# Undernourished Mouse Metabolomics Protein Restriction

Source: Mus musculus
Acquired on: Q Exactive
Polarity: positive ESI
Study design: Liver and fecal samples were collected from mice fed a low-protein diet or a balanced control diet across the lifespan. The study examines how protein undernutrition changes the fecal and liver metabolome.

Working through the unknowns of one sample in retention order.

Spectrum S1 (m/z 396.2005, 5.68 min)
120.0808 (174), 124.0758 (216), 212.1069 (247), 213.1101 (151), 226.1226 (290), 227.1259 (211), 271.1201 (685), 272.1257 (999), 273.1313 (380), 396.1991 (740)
Ion formula probably C23H27N2O4+. What was isolated is the M+1 isotope of that ion.

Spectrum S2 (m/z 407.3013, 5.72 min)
55.0545 (191, C4H7+), 67.0543 (471, C5H7+), 69.0699 (203, C5H9+), 81.0699 (569, C6H9+), 83.0855 (169, C6H11+), 95.0856 (437, C7H11+), 109.1014 (206, C8H13+), 147.1167 (170, C11H15+), 279.2317 (999, C18H31O2+), 297.2422 (268, C18H33O3+)
Ion formula probably C21H43O7+. This scan alone may not settle the call.

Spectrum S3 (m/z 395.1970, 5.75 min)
120.0809 (139, C8H10N+), 124.0758 (231, C7H10NO+), 198.0916 (174, C13H12NO+), 212.1070 (293, C14H14NO+), 226.1227 (382, C15H16NO+), 254.1175 (73, C16H16NO2+), 270.1123 (48, C16H16NO3+), 271.1203 (999, C16H17NO3+•), 272.1280 (610, C16H18NO3+), 395.1963 (875, C23H27N2O4+ precursor)
C23H27N2O4+; most likely C23H26N2O4 as [M+H]+. No structure assigned. This scan alone may not settle the call.
